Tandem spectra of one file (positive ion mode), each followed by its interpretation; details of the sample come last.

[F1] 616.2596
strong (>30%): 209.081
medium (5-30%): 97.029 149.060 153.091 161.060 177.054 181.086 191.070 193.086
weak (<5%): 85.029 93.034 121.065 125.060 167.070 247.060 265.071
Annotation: Tentatively COc1cc(C=CCO)cc(OC)c1OC(CO)C(O)c1cc(OC)c(OC2OC(CO)C(O)C(O)C2O)c(OC)c1 or a related isomer (C28H38O14, [M+NH4]+). Class: Lignan glycosides. Observed at 256 s.
Ranked candidates for C28H38O14 [M+NH4]+: COc1cc(C=CCO)cc(OC)c1OC(CO)C(O)c1cc(OC)c(OC2OC(CO)C(O)C(O)C2O)c(OC)c1 0.11; COc1cc(C(O)C(COC2OC(CO)C(O)C(O)C2O)Oc2c(OC)cc(C=CCO)cc2OC)cc(OC)c1O 0.09; COc1cc(C(O)C(CO)Oc2c(OC)cc(C=CCOC3OC(CO)C(O)C(O)C3O)cc2OC)cc(OC)c1O 0.04; COc1cc(C(O)C(COC2C(O)OC(CO)C(O)C2O)Oc2c(OC)cc(C=CCO)cc2OC)cc(OC)c1O 0.03; something else 0.73
Peaks: 97.029 = C5H5O2+; 149.060 = C9H9O2+; 153.091 = C9H13O2+; 161.060 = C10H9O2+; 177.054 = C10H9O3+; 181.086 = C10H13O3+; 191.070 = C11H11O3+; 193.086 = C11H13O3+; 209.081 = C11H13O4+

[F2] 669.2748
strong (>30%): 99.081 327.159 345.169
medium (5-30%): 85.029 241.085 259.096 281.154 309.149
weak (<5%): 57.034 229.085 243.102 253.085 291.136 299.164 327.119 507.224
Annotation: Ion C32H45O15+, likely [M+H]+ of C32H44O15; structure open. Observed at 260 s.
Peaks: 85.029 = C4H5O2+; 99.081 = C6H11O+; 241.085 = C15H13O3+; 253.085 = C16H13O3+; 259.096 = C15H15O4+; 281.154 = C19H21O2+; 309.149 = C20H21O3+; 327.159 = C20H23O4+; 345.169 = C20H25O5+

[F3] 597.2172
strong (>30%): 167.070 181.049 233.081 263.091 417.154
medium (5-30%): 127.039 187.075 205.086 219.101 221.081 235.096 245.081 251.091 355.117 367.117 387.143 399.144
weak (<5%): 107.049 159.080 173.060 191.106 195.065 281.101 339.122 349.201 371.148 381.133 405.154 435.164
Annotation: Tentatively COc1cc(C(=O)C2COC(c3cc(OC)c(OC4OC(CO)C(O)C(O)C4O)c(OC)c3)C2CO)cc(OC)c1O or a related isomer (C28H36O14, [M+H]+). Class: Lignan glycosides. Observed at 263 s.
Peaks: 127.039 = C6H7O3+; 167.070 = C9H11O3+; 181.049 = C9H9O4+; 187.075 = C12H11O2+; 195.065 = C10H11O4+; 205.086 = C12H13O3+; 219.101 = C13H15O3+; 221.081 = C12H13O4+; 233.081 = C13H13O4+; 235.096 = C13H15O4+; 245.081 = C14H13O4+; 251.091 = C13H15O5+; 263.091 = C14H15O5+; 355.117 = C20H19O6+; 387.143 = C21H23O7+; 399.144 = C22H23O7+; 417.154 = C22H25O8+

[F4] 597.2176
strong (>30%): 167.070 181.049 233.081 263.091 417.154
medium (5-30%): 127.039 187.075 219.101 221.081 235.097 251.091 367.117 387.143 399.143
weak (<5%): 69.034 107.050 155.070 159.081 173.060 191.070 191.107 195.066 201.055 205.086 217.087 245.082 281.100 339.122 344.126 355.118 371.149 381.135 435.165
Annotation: Tentatively COc1cc(C(=O)C2COC(c3cc(OC)c(OC4OC(CO)C(O)C(O)C4O)c(OC)c3)C2CO)cc(OC)c1O or a related isomer (C28H36O14, [M+H]+). Class: Lignan glycosides. Observed at 256 s.
Peaks: 127.039 = C6H7O3+; 167.070 = C9H11O3+; 181.049 = C9H9O4+; 187.075 = C12H11O2+; 205.086 = C12H13O3+; 219.101 = C13H15O3+; 221.081 = C12H13O4+; 233.081 = C13H13O4+; 235.097 = C13H15O4+; 245.082 = C14H13O4+; 251.091 = C13H15O5+; 263.091 = C14H15O5+; 355.118 = C20H19O6+; 387.143 = C21H23O7+; 399.143 = C22H23O7+; 417.154 = C22H25O8+

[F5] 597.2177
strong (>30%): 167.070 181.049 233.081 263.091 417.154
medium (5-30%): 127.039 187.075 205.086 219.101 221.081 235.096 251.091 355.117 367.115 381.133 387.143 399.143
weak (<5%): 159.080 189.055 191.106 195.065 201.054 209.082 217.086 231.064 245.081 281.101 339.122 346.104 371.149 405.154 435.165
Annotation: Tentatively COc1cc(C(=O)C2COC(c3cc(OC)c(OC4OC(CO)C(O)C(O)C4O)c(OC)c3)C2CO)cc(OC)c1O or a related isomer (C28H36O14, [M+H]+). Class: Lignan glycosides. Observed at 254 s.
Peaks: 127.039 = C6H7O3+; 167.070 = C9H11O3+; 181.049 = C9H9O4+; 187.075 = C12H11O2+; 205.086 = C12H13O3+; 219.101 = C13H15O3+; 221.081 = C12H13O4+; 233.081 = C13H13O4+; 235.096 = C13H15O4+; 251.091 = C13H15O5+; 263.091 = C14H15O5+; 355.117 = C20H19O6+; 387.143 = C21H23O7+; 399.143 = C22H23O7+; 417.154 = C22H25O8+

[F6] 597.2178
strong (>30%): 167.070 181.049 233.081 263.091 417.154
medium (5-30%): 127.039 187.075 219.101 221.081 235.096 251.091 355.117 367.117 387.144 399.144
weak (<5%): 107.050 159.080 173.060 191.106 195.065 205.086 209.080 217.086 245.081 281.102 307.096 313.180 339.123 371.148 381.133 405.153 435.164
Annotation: Tentatively COc1cc(C(=O)C2COC(c3cc(OC)c(OC4OC(CO)C(O)C(O)C4O)c(OC)c3)C2CO)cc(OC)c1O or a related isomer (C28H36O14, [M+H]+). Class: Lignan glycosides. Observed at 264 s.
Peaks: 127.039 = C6H7O3+; 167.070 = C9H11O3+; 181.049 = C9H9O4+; 187.075 = C12H11O2+; 195.065 = C10H11O4+; 205.086 = C12H13O3+; 219.101 = C13H15O3+; 221.081 = C12H13O4+; 233.081 = C13H13O4+; 235.096 = C13H15O4+; 251.091 = C13H15O5+; 263.091 = C14H15O5+; 313.180 = C20H25O3+; 355.117 = C20H19O6+; 387.144 = C21H23O7+; 399.144 = C22H23O7+; 417.154 = C22H25O8+; 435.164 = C22H27O9+

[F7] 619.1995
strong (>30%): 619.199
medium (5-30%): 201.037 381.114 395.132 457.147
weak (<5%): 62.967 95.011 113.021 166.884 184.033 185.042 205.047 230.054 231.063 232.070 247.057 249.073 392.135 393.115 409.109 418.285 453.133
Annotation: Ion formula probably C28H36NaO14+. Observed at 270 s.
Peaks: 95.011 = C3H4NaO2+; 113.021 = C3H6NaO3+; 185.042 = C6H10NaO5+; 201.037 = C6H10NaO6+; 205.047 = C9H10NaO4+; 231.063 = C11H12NaO4+; 232.070 = C11H13NaO4+•; 247.057 = C11H12NaO5+; 249.073 = C11H14NaO5+; 393.115 = C17H22NaO9+; 409.109 = C17H22NaO10+; 457.147 = C22H26NaO9+; 619.199 = precursor

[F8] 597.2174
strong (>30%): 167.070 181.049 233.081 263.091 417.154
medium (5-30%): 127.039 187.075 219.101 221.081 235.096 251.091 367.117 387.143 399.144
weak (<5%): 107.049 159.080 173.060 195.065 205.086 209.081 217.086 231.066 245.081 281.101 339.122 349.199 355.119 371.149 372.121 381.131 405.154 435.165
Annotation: Tentatively COc1cc(C(=O)C2COC(c3cc(OC)c(OC4OC(CO)C(O)C(O)C4O)c(OC)c3)C2CO)cc(OC)c1O or a related isomer (C28H36O14, [M+H]+). Class: Lignan glycosides. Observed at 259 s.
Peaks: 127.039 = C6H7O3+; 167.070 = C9H11O3+; 181.049 = C9H9O4+; 187.075 = C12H11O2+; 205.086 = C12H13O3+; 219.101 = C13H15O3+; 221.081 = C12H13O4+; 233.081 = C13H13O4+; 235.096 = C13H15O4+; 245.081 = C14H13O4+; 251.091 = C13H15O5+; 263.091 = C14H15O5+; 355.119 = C20H19O6+; 387.143 = C21H23O7+; 399.144 = C22H23O7+; 417.154 = C22H25O8+; 435.165 = C22H27O9+

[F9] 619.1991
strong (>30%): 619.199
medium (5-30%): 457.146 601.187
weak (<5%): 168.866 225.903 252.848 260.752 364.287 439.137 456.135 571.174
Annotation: The ion is C28H36NaO14+. A better scan would help confirm this. Observed at 253 s.
Ranked candidates for C28H36O14 [M+Na]+: COc1cc(C(=O)C2COC(c3cc(OC)c(OC4OC(CO)C(O)C(O)C4O)c(OC)c3)C2CO)cc(OC)c1O 0.24; something else 0.76
Peaks: 439.137 = C22H24NaO8+; 457.146 = C22H26NaO9+; 601.187 = C28H34NaO13+; 619.199 = precursor

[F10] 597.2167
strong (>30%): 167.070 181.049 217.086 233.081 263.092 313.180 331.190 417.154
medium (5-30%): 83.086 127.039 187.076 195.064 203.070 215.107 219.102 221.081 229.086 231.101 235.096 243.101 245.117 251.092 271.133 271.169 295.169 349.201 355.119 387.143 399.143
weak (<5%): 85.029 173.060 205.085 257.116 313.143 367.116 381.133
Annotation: Tentatively COc1cc(C(=O)C2COC(c3cc(OC)c(OC4OC(CO)C(O)C(O)C4O)c(OC)c3)C2CO)cc(OC)c1O or a related isomer (C28H36O14, [M+H]+). Class: Lignan glycosides. Observed at 266 s.
Peaks: 83.086 = C6H11+; 85.029 = C4H5O2+; 127.039 = C6H7O3+; 167.070 = C9H11O3+; 173.060 = C11H9O2+; 181.049 = C9H9O4+; 187.076 = C12H11O2+; 203.070 = C12H11O3+; 215.107 = C14H15O2+; 217.086 = C13H13O3+; 219.102 = C13H15O3+; 221.081 = C12H13O4+; 229.086 = C14H13O3+; 231.101 = C14H15O3+; 233.081 = C13H13O4+; 235.096 = C13H15O4+; 243.101 = C15H15O3+; 245.117 = C15H17O3+; 251.092 = C13H15O5+; 257.116 = C16H17O3+; 263.092 = C14H15O5+; 271.133 = C17H19O3+; 271.169 = C18H23O2+; 295.169 = C20H23O2+; 313.143 = C19H21O4+; 313.180 = C20H25O3+; 331.190 = C20H27O4+; 349.201 = C20H29O5+; 355.119 = C20H19O6+; 387.143 = C21H23O7+; 399.143 = C22H23O7+; 417.154 = C22H25O8+

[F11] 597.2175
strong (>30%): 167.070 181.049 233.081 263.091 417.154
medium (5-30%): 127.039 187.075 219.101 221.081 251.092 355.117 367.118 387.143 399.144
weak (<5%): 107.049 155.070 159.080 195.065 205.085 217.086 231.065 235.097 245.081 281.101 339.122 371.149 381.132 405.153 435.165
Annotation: Tentatively COc1cc(C(=O)C2COC(c3cc(OC)c(OC4OC(CO)C(O)C(O)C4O)c(OC)c3)C2CO)cc(OC)c1O or a related isomer (C28H36O14, [M+H]+). Class: Lignan glycosides. Observed at 257 s.
Peaks: 127.039 = C6H7O3+; 167.070 = C9H11O3+; 181.049 = C9H9O4+; 187.075 = C12H11O2+; 205.085 = C12H13O3+; 219.101 = C13H15O3+; 221.081 = C12H13O4+; 233.081 = C13H13O4+; 235.097 = C13H15O4+; 251.092 = C13H15O5+; 263.091 = C14H15O5+; 355.117 = C20H19O6+; 387.143 = C21H23O7+; 399.144 = C22H23O7+; 417.154 = C22H25O8+

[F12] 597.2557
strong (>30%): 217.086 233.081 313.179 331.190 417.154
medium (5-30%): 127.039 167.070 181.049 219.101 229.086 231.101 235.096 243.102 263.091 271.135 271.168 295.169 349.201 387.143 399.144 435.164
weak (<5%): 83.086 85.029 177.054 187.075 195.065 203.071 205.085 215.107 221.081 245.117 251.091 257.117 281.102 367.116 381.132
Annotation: Ion formula probably C29H41O13+. Observed at 266 s.
Peaks: 127.039 = C6H7O3+; 167.070 = C9H11O3+; 181.049 = C9H9O4+; 187.075 = C12H11O2+; 195.065 = C10H11O4+; 203.071 = C12H11O3+; 215.107 = C14H15O2+; 217.086 = C13H13O3+; 219.101 = C13H15O3+; 221.081 = C12H13O4+; 229.086 = C14H13O3+; 231.101 = C14H15O3+; 233.081 = C13H13O4+; 235.096 = C13H15O4+; 243.102 = C15H15O3+; 251.091 = C13H15O5+; 263.091 = C14H15O5+; 295.169 = C20H23O2+; 313.179 = C20H25O3+; 331.190 = C20H27O4+; 349.201 = C20H29O5+; 387.143 = C21H23O7+; 417.154 = C22H25O8+; 435.164 = C22H27O9+

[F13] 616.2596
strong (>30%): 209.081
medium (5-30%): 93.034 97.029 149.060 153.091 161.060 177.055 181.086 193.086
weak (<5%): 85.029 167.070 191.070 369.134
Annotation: Tentatively COc1cc(C=CCO)cc(OC)c1OC(CO)C(O)c1cc(OC)c(OC2OC(CO)C(O)C(O)C2O)c(OC)c1 or a related isomer (C28H38O14, [M+NH4]+). Class: Lignan glycosides. Observed at 257 s.
Ranked candidates for C28H38O14 [M+NH4]+: COc1cc(C=CCO)cc(OC)c1OC(CO)C(O)c1cc(OC)c(OC2OC(CO)C(O)C(O)C2O)c(OC)c1 0.11; COc1cc(C(O)C(COC2OC(CO)C(O)C(O)C2O)Oc2c(OC)cc(C=CCO)cc2OC)cc(OC)c1O 0.09; COc1cc(C(O)C(CO)Oc2c(OC)cc(C=CCOC3OC(CO)C(O)C(O)C3O)cc2OC)cc(OC)c1O 0.04; COc1cc(C(O)C(COC2C(O)OC(CO)C(O)C2O)Oc2c(OC)cc(C=CCO)cc2OC)cc(OC)c1O 0.03; something else 0.73
Peaks: 93.034 = C6H5O+; 97.029 = C5H5O2+; 149.060 = C9H9O2+; 153.091 = C9H13O2+; 161.060 = C10H9O2+; 177.055 = C10H9O3+; 181.086 = C10H13O3+; 191.070 = C11H11O3+; 193.086 = C11H13O3+; 209.081 = C11H13O4+

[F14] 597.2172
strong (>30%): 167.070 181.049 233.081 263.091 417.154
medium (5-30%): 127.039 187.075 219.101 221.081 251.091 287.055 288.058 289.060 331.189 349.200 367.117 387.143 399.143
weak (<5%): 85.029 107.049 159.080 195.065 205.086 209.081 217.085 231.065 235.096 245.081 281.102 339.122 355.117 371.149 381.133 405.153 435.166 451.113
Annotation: Tentatively COc1cc(C(=O)C2COC(c3cc(OC)c(OC4OC(CO)C(O)C(O)C4O)c(OC)c3)C2CO)cc(OC)c1O or a related isomer (C28H36O14, [M+H]+). Class: Lignan glycosides. Observed at 261 s.
Peaks: 127.039 = C6H7O3+; 167.070 = C9H11O3+; 181.049 = C9H9O4+; 187.075 = C12H11O2+; 195.065 = C10H11O4+; 219.101 = C13H15O3+; 221.081 = C12H13O4+; 233.081 = C13H13O4+; 235.096 = C13H15O4+; 251.091 = C13H15O5+; 263.091 = C14H15O5+; 287.055 = C15H11O6+; 331.189 = C20H27O4+; 349.200 = C20H29O5+; 355.117 = C20H19O6+; 387.143 = C21H23O7+; 399.143 = C22H23O7+; 417.154 = C22H25O8+; 435.166 = C22H27O9+

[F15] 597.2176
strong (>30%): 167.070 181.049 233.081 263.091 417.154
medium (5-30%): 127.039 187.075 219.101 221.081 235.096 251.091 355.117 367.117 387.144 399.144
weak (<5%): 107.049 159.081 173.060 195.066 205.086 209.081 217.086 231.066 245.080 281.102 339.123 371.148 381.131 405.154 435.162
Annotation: Tentatively COc1cc(C(=O)C2COC(c3cc(OC)c(OC4OC(CO)C(O)C(O)C4O)c(OC)c3)C2CO)cc(OC)c1O or a related isomer (C28H36O14, [M+H]+). Class: Lignan glycosides. Observed at 258 s.
Peaks: 127.039 = C6H7O3+; 167.070 = C9H11O3+; 181.049 = C9H9O4+; 187.075 = C12H11O2+; 195.066 = C10H11O4+; 205.086 = C12H13O3+; 219.101 = C13H15O3+; 221.081 = C12H13O4+; 233.081 = C13H13O4+; 235.096 = C13H15O4+; 245.080 = C14H13O4+; 251.091 = C13H15O5+; 263.091 = C14H15O5+; 355.117 = C20H19O6+; 387.144 = C21H23O7+; 399.144 = C22H23O7+; 417.154 = C22H25O8+

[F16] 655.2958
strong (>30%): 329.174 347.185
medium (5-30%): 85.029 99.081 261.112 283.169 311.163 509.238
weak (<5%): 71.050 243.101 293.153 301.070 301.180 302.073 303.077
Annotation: Ion C32H47O14+, likely [M+H]+ of C32H46O14; structure open. Observed at 266 s.
Peaks: 85.029 = C4H5O2+; 99.081 = C6H11O+; 261.112 = C15H17O4+; 283.169 = C19H23O2+; 301.070 = C16H13O6+; 311.163 = C20H23O3+; 329.174 = C20H25O4+; 347.185 = C20H27O5+; 509.238 = C26H37O10+

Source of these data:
Organism or sample type: Teucrium scorodonia
MS platform: Orbitrap Fusion
Setting: botanical garden, adult live plants
Material: stem
Dataset: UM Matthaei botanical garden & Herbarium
